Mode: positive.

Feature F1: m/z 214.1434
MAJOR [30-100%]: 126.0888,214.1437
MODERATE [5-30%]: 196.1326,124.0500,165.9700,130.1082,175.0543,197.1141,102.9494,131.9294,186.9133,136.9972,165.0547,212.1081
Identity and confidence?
Likely formula C11H19NO3 ([M+H]+, ion C11H20NO3+). Some main peaks are unassigned, so the spectrum may be mixed. Retention time: 2.8 min.

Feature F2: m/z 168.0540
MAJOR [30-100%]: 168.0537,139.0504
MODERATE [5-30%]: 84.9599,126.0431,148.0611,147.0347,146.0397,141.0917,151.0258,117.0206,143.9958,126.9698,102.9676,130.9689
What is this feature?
Losses from the precursor: NH3 to 151.0258, C2H2O to 126.0431. Retention time: 2.3 min.

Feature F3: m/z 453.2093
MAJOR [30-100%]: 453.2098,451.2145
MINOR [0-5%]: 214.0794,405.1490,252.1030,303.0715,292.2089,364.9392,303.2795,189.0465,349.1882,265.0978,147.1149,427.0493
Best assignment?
Ion formula C18H38KO10+; adduct and structure open. This ion alone may not settle the call. Retention time: 2.6 min.

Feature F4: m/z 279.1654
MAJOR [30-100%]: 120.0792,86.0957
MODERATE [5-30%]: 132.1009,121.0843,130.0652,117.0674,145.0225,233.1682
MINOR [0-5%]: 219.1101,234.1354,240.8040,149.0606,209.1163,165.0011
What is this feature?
Fragments with one fitting formula: 130.0652 C9H8N+, 86.0957 C5H12N+. Often a marker: 86.0957 (leucine or isoleucine immonium); isomers are possible. Retention time: 2.7 min.

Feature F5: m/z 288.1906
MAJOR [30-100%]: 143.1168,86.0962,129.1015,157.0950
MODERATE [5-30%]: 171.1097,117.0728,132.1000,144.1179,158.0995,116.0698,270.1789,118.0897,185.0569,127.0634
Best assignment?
Likely formula C13H25N3O4 ([M+H]+, ion C13H26N3O4+). This scan alone may not settle the call. Estimated probability 0.90. Retention time: 2.4 min.
Annotated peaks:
- 270.1789 = C13H24N3O3+ (H2O lost)
- 143.1168 = C7H15N2O+ (C6H11NO3 lost)
- 129.1015 = C6H13N2O+ (C7H13NO3 lost)
- 116.0698 = C5H10NO2+ (C8H16N2O2 lost)
- 86.0962 = C5H12N+

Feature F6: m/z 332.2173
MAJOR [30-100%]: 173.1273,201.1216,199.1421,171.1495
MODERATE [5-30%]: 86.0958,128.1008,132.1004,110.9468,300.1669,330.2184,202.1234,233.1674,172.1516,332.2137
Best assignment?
Ion formula probably C15H30N3O5+. Estimated probability 0.81. Retention time: 2.7 min.
Annotated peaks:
- 332.2137 = C15H30N3O5+ precursor
- 300.1669 = C14H24N2O5+•
- 201.1216 = C9H17N2O3+ (C6H13NO2 lost)
- 199.1421 = C10H19N2O2+ (C5H11NO3 lost)
- 173.1273 = C8H17N2O2+ (C7H13NO3 lost)
- 132.1004 = C6H14NO2+
- 86.0958 = C5H12N+
Candidates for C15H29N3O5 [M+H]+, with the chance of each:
- Ser-Leu-Leu, CC(C)CC(NC(=O)C(CC(C)C)NC(=O)C(N)CO)C(=O)O (0.18)
- Ser-Ile-Ile, CCC(C)C(NC(=O)C(NC(=O)C(N)CO)C(C)CC)C(=O)O (0.14)
- Ser-Leu-Ile, CCC(C)C(NC(=O)C(CC(C)C)NC(=O)C(N)CO)C(=O)O (0.08)
- Ser-Ile-Leu, CCC(C)C(NC(=O)C(N)CO)C(=O)NC(CC(C)C)C(=O)O (0.08)
- Thr-Val-Leu, CC(C)CC(NC(=O)C(NC(=O)C(N)C(C)O)C(C)C)C(=O)O (0.08)
- not listed (0.44)

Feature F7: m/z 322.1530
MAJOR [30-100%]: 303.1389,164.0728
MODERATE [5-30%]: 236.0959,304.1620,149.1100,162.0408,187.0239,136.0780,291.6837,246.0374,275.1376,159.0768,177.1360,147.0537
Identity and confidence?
Ion formula probably C19H20N3O2+. This scan alone may not settle the call. Retention time: 2.1 min.

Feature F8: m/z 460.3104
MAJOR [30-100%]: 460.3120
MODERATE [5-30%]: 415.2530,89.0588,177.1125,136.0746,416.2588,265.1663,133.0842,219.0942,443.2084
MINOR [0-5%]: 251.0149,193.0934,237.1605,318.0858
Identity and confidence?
Ion formula probably C20H46NO10+. This scan alone may not settle the call. Retention time: 2.7 min.

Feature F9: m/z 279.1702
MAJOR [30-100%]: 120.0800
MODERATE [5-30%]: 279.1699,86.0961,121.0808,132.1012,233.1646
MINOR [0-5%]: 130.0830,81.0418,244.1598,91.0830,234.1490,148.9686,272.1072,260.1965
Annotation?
[M+H]+ of C15H22N2O3; a weak lead is H-Ile-Phe, CCC(C)C(N)C(=O)NC(Cc1ccccc1)C(=O)O or something close to it. Class: Carboxylic acids and derivatives. This scan alone may not settle the call. Estimated probability 0.54. Retention time: 2.7 min.
Annotated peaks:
- 279.1699 = C15H23N2O3+ precursor
- 233.1646 = C14H21N2O+ (CH2O2 lost)
- 132.1012 = C6H14NO2+ (C9H9NO lost)
- 120.0800 = C8H10N+ (C7H13NO3 lost)
- 86.0961 = C5H12N+ (C10H11NO3 lost)
Candidates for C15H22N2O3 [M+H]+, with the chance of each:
- H-Leu-Phe-OH, CC(C)CC(N)C(=O)NC(Cc1ccccc1)C(=O)O (0.20)
- H-Ile-Phe, CCC(C)C(N)C(=O)NC(Cc1ccccc1)C(=O)O (0.12)
- not listed (0.68)

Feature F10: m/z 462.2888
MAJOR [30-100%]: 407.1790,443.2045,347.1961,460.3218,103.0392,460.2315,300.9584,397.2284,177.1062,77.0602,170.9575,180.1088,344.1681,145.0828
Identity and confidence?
Ion formula probably C19H44NO11+. This scan alone may not settle the call. Some main peaks are unassigned, so the spectrum may be mixed. Retention time: 2.7 min.

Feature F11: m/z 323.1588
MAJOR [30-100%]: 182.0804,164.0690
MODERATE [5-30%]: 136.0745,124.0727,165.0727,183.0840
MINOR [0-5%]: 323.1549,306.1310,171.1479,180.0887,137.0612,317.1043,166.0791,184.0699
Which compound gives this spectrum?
Ion formula probably C16H23N2O5+. Estimated probability 0.51. Retention time: 2.8 min.
Annotated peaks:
- 323.1549 = C16H23N2O5+ precursor
- 182.0804 = C9H12NO3+ (C7H11NO2 lost)
- 164.0690 = C9H10NO2+ (C7H13NO3 lost)
- 136.0745 = C8H10NO+ (C8H13NO4 lost)

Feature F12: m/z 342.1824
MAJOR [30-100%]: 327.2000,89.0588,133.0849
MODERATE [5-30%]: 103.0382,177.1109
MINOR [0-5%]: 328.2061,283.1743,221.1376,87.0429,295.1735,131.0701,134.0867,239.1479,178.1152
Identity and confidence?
Reads as magnesium adduct ion (MgC18H28N3S+). Estimated probability 0.64. Retention time: 2.4 min.

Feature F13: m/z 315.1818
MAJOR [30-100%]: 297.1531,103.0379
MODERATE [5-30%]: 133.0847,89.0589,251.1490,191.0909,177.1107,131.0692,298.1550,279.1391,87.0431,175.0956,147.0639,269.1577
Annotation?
Reads as magnesium adduct ion (MgC15H31O3S+). Estimated probability 0.50. Retention time: 2.3 min.

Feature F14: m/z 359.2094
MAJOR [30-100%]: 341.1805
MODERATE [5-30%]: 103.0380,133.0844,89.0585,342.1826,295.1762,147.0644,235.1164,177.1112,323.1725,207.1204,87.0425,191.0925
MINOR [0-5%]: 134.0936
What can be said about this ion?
Reads as magnesium adduct ion (MgC17H35O4S+). Estimated probability 0.81. Retention time: 2.4 min.

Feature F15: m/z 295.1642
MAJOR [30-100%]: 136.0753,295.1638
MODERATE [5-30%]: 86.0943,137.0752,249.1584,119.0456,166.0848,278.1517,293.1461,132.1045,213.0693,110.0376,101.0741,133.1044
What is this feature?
Likely formula C15H22N2O4 ([M+H]+, ion C15H23N2O4+). Class: Carboxylic acids and derivatives. Estimated probability 0.87. Retention time: 2.2 min.
Annotated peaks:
- 295.1638 = C15H23N2O4+ precursor
- 249.1584 = C14H21N2O2+ (CH2O2 lost)
- 166.0848 = C9H12NO2+ (C6H11NO2 lost)
- 136.0753 = C8H10NO+ (C7H13NO3 lost)
Candidates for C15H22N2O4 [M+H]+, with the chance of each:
- H-Tyr-Leu-OH, CC(C)CC(NC(=O)C(N)Cc1ccc(O)cc1)C(=O)O (0.05)
- H-Tyr-Ile-OH, CCC(C)C(NC(=O)C(N)Cc1ccc(O)cc1)C(=O)O (0.04)
- H-Leu-Tyr-OH, CC(C)CC(N)C(=O)NC(Cc1ccc(O)cc1)C(=O)O (0.03)
- not listed (0.88)

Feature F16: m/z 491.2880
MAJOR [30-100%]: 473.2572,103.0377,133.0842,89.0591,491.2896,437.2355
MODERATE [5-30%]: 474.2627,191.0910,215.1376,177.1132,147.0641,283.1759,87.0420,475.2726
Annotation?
Fragments with one fitting formula: 103.0377 C4H7O3+, 89.0591 C4H9O2+. Often a marker: 89.0591 (polyethylene glycol unit); isomers are possible. Retention time: 2.8 min.

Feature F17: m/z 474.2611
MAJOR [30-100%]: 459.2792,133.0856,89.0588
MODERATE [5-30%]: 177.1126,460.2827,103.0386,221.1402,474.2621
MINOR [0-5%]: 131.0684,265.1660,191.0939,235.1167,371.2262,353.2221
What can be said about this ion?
Fragments with one fitting formula: 133.0856 C6H13O3+, 103.0386 C4H7O3+, 89.0588 C4H9O2+. Often a marker: 133.0856 (polyethylene glycol unit), 89.0588 (polyethylene glycol unit); isomers are possible. Retention time: 2.8 min.

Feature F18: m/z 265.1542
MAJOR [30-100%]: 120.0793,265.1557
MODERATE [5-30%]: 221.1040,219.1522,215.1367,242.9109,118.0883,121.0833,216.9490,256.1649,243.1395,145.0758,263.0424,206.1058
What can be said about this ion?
Candidate ion formulas, none certain: C14H21N2O3+, score 0.47. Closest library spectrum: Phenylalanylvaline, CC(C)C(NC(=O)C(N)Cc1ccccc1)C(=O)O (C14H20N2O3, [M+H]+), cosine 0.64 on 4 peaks; too weak to name it. Retention time: 2.2 min.

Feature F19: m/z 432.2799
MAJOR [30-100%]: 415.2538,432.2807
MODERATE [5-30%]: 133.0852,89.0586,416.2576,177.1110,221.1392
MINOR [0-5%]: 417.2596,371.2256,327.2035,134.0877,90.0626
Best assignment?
[M+NH4]+ of C18H38O10, probably Nonaethylene glycol, OCCOCCOCCOCCOCCOCCOCCOCCOCCO. Class: Organooxygen compounds. Estimated probability 0.87. Retention time: 2.6 min.
Annotated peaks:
- 432.2807 = C18H42NO10+ precursor
- 415.2538 = C18H39O10+ (NH3 lost)
- 177.1110 = C8H17O4+ (piece *CCOCCOCCOCCO)
- 133.0852 = C6H13O3+ (piece *CCOCCOCCO)
- 89.0586 = C4H9O2+ (piece *CCOCCO)
Candidates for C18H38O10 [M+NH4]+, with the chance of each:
- Nonaethylene glycol, OCCOCCOCCOCCOCCOCCOCCOCCOCCO (0.87)
- not listed (0.13)

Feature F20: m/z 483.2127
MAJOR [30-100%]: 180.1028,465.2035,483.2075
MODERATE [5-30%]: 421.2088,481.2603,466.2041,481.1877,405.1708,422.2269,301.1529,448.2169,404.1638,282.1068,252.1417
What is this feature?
Ion formula probably C26H31N2O7+. This scan alone may not settle the call. Retention time: 2.6 min.

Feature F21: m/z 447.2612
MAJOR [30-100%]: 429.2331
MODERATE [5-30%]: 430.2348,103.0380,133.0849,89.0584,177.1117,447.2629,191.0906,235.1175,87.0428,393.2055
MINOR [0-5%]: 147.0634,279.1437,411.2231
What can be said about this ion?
Fragments with one fitting formula: 103.0380 C4H7O3+, 89.0584 C4H9O2+, 87.0428 C4H7O2+. Often a marker: 89.0584 (polyethylene glycol unit); isomers are possible. Retention time: 2.7 min.

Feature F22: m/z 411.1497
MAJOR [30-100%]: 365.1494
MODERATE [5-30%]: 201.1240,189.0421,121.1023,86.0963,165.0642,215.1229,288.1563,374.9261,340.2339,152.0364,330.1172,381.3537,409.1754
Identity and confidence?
Fragments with one fitting formula: 86.0963 C5H12N+. Retention time: 2.4 min.

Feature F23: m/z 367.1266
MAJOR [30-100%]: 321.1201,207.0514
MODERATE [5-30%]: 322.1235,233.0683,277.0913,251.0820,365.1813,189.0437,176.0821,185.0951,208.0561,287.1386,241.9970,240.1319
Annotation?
Ion formula probably C20H19N2O5+. This scan alone may not settle the call. Estimated probability 0.74. Retention time: 2.2 min.
Annotated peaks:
- 321.1201 = C19H17N2O3+ (CH2O2 lost)
- 277.0913 = C14H15NO5+•
- 233.0683 = C15H9N2O+ (C5H10O4 lost)
- 207.0514 = C10H9NO4+•
- 185.0951 = C13H13O+ (C7H6N2O4 lost)

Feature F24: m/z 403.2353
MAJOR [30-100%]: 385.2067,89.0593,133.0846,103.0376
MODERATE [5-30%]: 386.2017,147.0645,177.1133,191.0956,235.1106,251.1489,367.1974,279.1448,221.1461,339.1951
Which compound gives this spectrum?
Reads as magnesium adduct ion (MgC14H36N4O6Na+). Estimated probability 0.73. Retention time: 2.6 min.

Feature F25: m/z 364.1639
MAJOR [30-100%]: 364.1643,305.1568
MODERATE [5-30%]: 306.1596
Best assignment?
Ion formula probably C21H22N3O3+. This scan alone may not settle the call. Retention time: 2.4 min.

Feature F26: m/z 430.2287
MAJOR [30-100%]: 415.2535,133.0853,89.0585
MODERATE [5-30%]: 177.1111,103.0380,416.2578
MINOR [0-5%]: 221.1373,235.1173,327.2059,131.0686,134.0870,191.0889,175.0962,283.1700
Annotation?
Ion formula probably C17H36NO11+. This spectrum alone may not be enough to confirm it. Estimated probability 0.54. Retention time: 2.7 min.
Annotated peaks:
- 177.1111 = C8H17O4+
- 133.0853 = C6H13O3+
- 103.0380 = C4H7O3+
- 89.0585 = C4H9O2+
Candidates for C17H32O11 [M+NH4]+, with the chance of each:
- COC(=O)COCCOCCOCCOCCOCCOCCOCC(=O)O (0.25)
- not listed (0.75)

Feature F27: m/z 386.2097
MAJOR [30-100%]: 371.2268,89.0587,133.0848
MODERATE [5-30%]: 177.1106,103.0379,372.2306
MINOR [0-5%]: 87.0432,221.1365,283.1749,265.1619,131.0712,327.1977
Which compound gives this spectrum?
Reads as magnesium adduct ion (MgC13H34N2O9+). This scan alone may not settle the call. Estimated probability 0.70. Retention time: 2.6 min.

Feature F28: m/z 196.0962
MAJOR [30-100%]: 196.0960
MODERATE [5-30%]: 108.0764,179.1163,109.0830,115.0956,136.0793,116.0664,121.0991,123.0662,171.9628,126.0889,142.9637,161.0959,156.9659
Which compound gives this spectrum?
Ion formula probably C10H14NO3+. Retention time: 2.8 min.

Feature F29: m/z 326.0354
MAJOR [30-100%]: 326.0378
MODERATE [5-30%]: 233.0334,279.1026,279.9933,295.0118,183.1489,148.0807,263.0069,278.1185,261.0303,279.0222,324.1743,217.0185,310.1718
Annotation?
Ion formula probably C11H12N5O3S2+. This scan alone may not settle the call. Retention time: 2.2 min.

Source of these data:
Source: Homo sapiens
MS platform: maXis
Study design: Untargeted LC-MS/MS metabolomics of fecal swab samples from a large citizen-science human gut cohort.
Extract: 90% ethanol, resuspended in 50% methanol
Clinical group: healthy
Material: feces
Project: AmericanGut3K dataset
